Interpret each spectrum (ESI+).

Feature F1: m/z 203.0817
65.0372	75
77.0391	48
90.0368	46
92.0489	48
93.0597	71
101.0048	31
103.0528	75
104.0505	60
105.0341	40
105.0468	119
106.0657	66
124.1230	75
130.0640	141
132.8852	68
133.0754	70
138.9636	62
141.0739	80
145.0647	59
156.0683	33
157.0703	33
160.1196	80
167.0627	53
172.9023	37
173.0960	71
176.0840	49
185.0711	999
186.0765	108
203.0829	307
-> Neutral losses: H2O to 185.0711. [M+H]+ of C11H10N2O2; best candidate, uncertain: Vasicinone, O=c1c2ccccc2nc2n1CCC2O. RT 19 s.
Ranked candidates for C11H10N2O2 [M+H]+: Vasicinone, O=c1c2ccccc2nc2n1CCC2O, p=0.58 | none of these, p=0.42

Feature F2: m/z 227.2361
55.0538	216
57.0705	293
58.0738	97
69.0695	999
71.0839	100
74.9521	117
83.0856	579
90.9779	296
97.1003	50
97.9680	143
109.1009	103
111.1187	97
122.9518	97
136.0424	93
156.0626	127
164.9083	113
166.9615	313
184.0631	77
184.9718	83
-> Composition C15H31O+; not identified further. This scan alone may not settle the call. RT 19 s.

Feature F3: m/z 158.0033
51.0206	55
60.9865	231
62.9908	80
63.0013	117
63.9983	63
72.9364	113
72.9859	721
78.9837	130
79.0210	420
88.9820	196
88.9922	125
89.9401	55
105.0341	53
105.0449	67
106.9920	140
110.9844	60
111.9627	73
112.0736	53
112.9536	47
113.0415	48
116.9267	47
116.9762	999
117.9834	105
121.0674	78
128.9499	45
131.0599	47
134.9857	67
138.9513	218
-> Reads as inorganic or metal-containing ion. RT 19 s.

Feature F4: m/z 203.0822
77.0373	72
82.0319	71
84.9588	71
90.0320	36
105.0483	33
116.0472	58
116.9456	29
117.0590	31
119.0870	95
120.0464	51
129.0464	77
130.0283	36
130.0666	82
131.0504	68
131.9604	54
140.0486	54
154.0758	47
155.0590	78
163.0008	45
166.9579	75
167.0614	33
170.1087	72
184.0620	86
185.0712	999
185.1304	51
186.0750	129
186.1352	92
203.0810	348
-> Neutral losses: H2O to 185.0712. [M+H]+ of C11H10N2O2; best candidate, uncertain: Vasicinone, O=c1c2ccccc2nc2n1CCC2O. Likely class: Diazanaphthalenes. RT 19 s.
Ranked candidates for C11H10N2O2 [M+H]+: Vasicinone, O=c1c2ccccc2nc2n1CCC2O, p=0.58 | none of these, p=0.42

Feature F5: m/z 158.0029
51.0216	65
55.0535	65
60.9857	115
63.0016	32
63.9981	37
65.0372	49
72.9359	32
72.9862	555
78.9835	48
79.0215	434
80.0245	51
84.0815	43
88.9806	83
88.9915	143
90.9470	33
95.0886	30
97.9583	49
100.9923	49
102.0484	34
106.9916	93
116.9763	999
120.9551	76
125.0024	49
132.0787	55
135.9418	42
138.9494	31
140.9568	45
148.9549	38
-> Reads as inorganic or metal-containing ion. RT 20 s.

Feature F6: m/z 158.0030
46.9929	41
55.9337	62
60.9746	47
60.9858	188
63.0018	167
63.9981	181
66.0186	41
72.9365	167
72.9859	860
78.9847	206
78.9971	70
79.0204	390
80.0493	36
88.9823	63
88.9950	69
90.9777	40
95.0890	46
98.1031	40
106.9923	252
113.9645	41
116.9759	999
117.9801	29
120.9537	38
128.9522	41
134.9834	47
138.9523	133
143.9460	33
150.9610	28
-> Reads as inorganic or metal-containing ion. RT 20 s.

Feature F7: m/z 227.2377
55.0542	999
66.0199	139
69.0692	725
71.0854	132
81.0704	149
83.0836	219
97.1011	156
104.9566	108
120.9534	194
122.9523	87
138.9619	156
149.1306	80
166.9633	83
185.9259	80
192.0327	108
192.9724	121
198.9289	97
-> Likely formula C15H30O ([M+H]+, ion C15H31O+). This scan alone may not settle the call. RT 21 s.

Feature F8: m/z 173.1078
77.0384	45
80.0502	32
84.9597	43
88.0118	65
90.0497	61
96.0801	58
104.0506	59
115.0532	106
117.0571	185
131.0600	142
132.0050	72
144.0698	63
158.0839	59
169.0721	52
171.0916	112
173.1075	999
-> Neutral losses: C3H6 to 131.0600. Composition C11H13N2+; not identified further. RT 21 s.

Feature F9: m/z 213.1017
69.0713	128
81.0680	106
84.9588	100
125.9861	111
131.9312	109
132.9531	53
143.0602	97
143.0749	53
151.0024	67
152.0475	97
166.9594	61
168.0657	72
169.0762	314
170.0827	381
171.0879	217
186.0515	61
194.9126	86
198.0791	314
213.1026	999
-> Composition C13H13N2O+; not identified further. This scan alone may not settle the call. RT 22 s.

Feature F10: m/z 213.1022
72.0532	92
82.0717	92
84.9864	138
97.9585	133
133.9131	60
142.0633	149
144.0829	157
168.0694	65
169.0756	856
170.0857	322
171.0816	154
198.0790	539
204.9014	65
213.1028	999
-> Likely formula C13H12N2O ([M+H]+, ion C13H13N2O+). This scan alone may not settle the call. RT 22 s.
Ranked candidates for C13H12N2O [M+H]+: Harmine, COc1ccc2c(c1)[nH]c1c(C)nccc12, p=0.31 | 6-Methoxyharman, COc1ccc2[nH]c3c(C)nccc3c2c1, p=0.09 | none of these, p=0.60

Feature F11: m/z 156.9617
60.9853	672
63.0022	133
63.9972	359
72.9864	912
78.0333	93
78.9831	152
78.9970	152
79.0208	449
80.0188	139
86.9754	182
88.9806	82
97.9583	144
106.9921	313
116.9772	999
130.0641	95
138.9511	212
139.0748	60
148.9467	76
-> Neutral losses: H2O to 138.9511. RT 24 s.

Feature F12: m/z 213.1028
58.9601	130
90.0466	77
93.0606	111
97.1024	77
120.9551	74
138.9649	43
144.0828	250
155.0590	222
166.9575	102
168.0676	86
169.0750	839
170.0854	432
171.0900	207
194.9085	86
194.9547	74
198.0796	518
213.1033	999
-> Composition C13H13N2O+; not identified further. This scan alone may not settle the call. RT 24 s.

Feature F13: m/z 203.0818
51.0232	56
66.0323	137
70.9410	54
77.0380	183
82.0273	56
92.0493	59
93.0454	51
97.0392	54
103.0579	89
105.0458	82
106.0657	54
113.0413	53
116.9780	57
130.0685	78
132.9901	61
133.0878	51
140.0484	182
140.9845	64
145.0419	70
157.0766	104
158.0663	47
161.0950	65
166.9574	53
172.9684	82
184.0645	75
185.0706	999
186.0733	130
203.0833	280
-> Neutral losses: H2O to 185.0706, CH2O2 to 157.0766. [M+H]+ of C11H10N2O2; best candidate, uncertain: Vasicinone, O=c1c2ccccc2nc2n1CCC2O. Likely class: Diazanaphthalenes. RT 31 s.
Ranked candidates for C11H10N2O2 [M+H]+: Vasicinone, O=c1c2ccccc2nc2n1CCC2O, p=0.58 | none of these, p=0.42

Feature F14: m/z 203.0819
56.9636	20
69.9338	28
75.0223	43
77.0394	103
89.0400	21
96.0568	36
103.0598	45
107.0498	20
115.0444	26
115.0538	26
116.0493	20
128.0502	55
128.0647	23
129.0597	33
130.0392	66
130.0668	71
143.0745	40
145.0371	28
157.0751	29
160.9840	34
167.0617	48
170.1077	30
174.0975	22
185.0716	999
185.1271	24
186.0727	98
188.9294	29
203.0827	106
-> Neutral losses: H2O to 185.0716. [M+H]+ of C11H10N2O2, probably Vasicinone, O=c1c2ccccc2nc2n1CCC2O. Likely class: Diazanaphthalenes. This scan alone may not settle the call. RT 32 s.
Ranked candidates for C11H10N2O2 [M+H]+: Vasicinone, O=c1c2ccccc2nc2n1CCC2O, p=0.83 | none of these, p=0.17

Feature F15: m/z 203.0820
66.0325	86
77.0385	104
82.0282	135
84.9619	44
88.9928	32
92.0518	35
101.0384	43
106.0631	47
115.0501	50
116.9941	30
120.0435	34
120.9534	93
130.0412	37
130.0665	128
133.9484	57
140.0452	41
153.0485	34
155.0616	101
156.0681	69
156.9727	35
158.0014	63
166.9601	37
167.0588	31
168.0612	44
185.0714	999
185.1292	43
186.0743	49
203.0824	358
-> Neutral losses: H2O to 185.0714. [M+H]+ of C11H10N2O2; best candidate, uncertain: Vasicinone, O=c1c2ccccc2nc2n1CCC2O. Likely class: Diazanaphthalenes. RT 32 s.
Ranked candidates for C11H10N2O2 [M+H]+: Vasicinone, O=c1c2ccccc2nc2n1CCC2O, p=0.58 | none of these, p=0.42

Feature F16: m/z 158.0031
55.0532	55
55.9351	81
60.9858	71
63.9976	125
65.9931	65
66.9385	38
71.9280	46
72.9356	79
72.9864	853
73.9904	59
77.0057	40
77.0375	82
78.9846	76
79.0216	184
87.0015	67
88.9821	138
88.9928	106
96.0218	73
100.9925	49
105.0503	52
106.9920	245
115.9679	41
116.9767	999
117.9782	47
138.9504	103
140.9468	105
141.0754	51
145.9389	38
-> Reads as inorganic or metal-containing ion. RT 32 s.

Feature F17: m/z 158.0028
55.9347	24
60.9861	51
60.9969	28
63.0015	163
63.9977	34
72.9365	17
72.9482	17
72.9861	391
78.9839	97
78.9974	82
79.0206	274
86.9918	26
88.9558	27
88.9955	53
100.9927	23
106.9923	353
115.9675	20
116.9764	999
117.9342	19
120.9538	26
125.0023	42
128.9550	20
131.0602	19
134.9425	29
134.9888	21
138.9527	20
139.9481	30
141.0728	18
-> Reads as inorganic or metal-containing ion. RT 33 s.

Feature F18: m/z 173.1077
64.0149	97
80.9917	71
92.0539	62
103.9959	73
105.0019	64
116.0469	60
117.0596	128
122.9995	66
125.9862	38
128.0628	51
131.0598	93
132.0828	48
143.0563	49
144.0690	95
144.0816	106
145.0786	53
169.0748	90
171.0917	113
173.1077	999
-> Neutral losses: C3H6 to 131.0598. Ion formula probably C11H13N2+. RT 34 s.

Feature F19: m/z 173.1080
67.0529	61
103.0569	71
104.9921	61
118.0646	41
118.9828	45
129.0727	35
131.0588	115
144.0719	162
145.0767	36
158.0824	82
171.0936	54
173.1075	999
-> Ion formula probably C11H13N2+. This scan alone may not settle the call. RT 35 s.

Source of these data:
Organism or sample type: Pseudomonas aeruginosa
MS platform: timsTOF Pro
Preparation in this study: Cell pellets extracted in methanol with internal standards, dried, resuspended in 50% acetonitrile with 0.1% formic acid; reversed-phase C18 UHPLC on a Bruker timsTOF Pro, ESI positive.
Sample metadata: extract: methanol; time: grown to OD600 about 2; medium: LB medium; material: bacterial cell pellet; strain: isolate CH4528; method: reversed-phase C18 LC-MS, ESI positive, timsTOF Pro
Dataset: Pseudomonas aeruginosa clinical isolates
